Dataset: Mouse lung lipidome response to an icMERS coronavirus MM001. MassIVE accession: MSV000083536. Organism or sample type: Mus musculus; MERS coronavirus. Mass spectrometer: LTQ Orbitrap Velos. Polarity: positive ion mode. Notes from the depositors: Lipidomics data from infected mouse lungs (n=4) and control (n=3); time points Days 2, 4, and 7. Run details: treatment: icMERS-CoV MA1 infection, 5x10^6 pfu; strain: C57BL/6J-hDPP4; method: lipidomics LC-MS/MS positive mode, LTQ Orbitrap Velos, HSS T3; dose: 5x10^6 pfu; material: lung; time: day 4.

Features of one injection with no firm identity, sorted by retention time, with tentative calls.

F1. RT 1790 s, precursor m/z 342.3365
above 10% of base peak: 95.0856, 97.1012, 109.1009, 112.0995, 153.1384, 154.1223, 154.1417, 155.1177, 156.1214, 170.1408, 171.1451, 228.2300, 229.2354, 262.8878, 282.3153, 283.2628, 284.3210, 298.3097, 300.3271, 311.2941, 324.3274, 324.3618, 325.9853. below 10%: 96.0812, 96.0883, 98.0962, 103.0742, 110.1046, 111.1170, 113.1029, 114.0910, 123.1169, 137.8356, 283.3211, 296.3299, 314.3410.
Tentative composition C21H44NO2+.

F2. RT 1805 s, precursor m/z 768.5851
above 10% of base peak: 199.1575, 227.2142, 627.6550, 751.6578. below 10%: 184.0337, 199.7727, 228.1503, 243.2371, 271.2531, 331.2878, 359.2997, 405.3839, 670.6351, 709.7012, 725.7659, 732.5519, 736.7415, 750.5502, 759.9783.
Tentative composition C40H82NO12+. A better scan would help confirm this. Some main peaks are unassigned, so the spectrum may be mixed.

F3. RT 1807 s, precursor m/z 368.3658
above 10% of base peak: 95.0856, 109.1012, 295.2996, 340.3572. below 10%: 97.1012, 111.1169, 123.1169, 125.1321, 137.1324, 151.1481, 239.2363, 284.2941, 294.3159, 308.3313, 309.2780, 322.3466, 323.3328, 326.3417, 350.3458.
By mass alone: 123.1169 C9H15+, 109.1012 C8H13+, 97.1012 C7H13+, 95.0856 C7H11+.

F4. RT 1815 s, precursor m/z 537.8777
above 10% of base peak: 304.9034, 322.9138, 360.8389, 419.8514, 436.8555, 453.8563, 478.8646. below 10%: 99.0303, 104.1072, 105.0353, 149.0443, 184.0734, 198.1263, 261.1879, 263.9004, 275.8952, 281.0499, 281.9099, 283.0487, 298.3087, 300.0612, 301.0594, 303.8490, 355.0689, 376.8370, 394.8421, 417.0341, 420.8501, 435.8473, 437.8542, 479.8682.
Reads as inorganic or metal-containing ion. (p = 0.80)

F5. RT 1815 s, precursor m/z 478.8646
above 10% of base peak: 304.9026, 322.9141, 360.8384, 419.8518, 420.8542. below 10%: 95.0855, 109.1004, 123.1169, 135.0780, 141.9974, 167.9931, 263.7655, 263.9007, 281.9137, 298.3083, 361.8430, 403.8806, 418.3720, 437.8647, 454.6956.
Reads as inorganic or metal-containing ion. (p = 0.80)

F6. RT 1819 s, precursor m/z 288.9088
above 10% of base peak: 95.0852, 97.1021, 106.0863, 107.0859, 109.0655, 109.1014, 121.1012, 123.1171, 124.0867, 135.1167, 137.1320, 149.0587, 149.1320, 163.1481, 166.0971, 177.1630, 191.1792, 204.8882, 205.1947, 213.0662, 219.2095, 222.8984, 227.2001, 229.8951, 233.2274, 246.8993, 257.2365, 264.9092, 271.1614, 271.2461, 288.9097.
Precursor loses C2H2O to 246.8993.

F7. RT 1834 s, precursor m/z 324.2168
above 10% of base peak: 95.0857 [C7H11+], 97.1011 [C7H13+], 107.0862 [C8H11+], 109.1012 [C8H13+], 111.1165 [C8H15+], 114.0909 [C6H12NO+], 115.9397, 123.1162 [C9H15+], 125.1322 [C9H17+], 128.1047, 139.1126 [C9H15O+], 142.1230 [C8H16NO+], 149.0239 [C8H5O3+], 156.1380 [C9H18NO+], 170.1521, 198.1847 [C12H24NO+], 212.1985, 226.2142, 254.2474, 268.2651, 282.2814, 282.7042, 300.3084, 305.2975, 306.1699, 306.2730, 306.3150.
Tentative composition C18H30NO4+. (p = 0.83)

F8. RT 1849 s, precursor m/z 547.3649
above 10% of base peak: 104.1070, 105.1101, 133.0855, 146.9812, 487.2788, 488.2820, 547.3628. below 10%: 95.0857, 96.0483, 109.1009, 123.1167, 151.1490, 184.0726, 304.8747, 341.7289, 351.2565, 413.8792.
By mass alone: 123.1167 C9H15+, 104.1070 C5H14NO+, 95.0857 C7H11+.

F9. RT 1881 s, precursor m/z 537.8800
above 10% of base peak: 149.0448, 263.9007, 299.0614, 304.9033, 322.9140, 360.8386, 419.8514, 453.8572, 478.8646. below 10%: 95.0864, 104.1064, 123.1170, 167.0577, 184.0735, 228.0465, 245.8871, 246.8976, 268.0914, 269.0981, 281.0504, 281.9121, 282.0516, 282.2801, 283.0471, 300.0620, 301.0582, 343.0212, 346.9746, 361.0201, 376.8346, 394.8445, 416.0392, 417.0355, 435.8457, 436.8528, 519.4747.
Reads as inorganic or metal-containing ion. (p = 0.80)

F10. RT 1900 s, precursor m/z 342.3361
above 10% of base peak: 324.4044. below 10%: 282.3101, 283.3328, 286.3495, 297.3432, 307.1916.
Tentative composition C21H44NO2+.

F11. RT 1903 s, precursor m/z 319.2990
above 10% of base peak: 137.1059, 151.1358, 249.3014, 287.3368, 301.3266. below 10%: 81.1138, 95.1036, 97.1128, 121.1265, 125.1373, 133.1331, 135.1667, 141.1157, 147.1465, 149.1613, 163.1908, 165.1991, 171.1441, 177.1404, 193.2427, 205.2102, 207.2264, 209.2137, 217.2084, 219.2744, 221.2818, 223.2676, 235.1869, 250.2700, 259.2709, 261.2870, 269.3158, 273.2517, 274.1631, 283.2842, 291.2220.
The ion is C22H39O+. A better scan would help confirm this. Some main peaks are unassigned, so the spectrum may be mixed.

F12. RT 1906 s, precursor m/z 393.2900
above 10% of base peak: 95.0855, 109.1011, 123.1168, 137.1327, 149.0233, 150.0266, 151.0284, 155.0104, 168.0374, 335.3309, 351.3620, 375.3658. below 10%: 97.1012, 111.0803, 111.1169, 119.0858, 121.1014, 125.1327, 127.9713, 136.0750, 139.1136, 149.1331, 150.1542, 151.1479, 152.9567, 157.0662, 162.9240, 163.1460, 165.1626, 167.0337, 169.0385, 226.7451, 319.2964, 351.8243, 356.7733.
By mass alone: 151.1479 C11H19+, 137.1327 C10H17+, 123.1168 C9H15+, 121.1014 C9H13+, 111.1169 C8H15+, 109.1011 C8H13+, 97.1012 C7H13+, 95.0855 C7H11+.

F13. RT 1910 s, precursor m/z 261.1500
above 10% of base peak: 102.1367, 135.0805 [C9H11O+], 205.1213 [C13H17O2+].
Tentative composition C16H21O3+. A better scan would help confirm this. (p = 0.55)

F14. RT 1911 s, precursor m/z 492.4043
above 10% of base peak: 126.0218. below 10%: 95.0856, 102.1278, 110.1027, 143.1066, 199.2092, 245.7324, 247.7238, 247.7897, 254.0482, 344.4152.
By mass alone: 102.1278 C6H16N+. Candidate ion formulas, none certain: C27H58NO4S+ (score 0.14, explains 69%).

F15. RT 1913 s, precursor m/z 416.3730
above 10% of base peak: 132.1018 [C6H14NO2+], 311.2940 [C20H39O2+], 416.3729 [precursor]. below 10%: 114.0913 [C6H12NO+], 150.1123 [C6H16NO3+], 303.1474.
[M+H]+ of C24H49NO4; a weak lead is CCCCCCCCCCCCCCCCCC(=O)OCCN(CCO)CCO or something close to it. Class: Fatty Acyls. (p = 0.52).
Possible structures for C24H49NO4 [M+H]+ (probability): CCCCCCCCCCCCCCCCCC(=O)OCCN(CCO)CCO, p=38%; something else, p=62%

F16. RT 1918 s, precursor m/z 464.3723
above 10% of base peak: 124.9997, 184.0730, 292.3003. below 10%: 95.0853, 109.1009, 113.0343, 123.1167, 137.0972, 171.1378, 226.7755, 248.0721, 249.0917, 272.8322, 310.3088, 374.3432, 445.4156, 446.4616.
By mass alone: 123.1167 C9H15+, 109.1009 C8H13+, 95.0853 C7H11+.
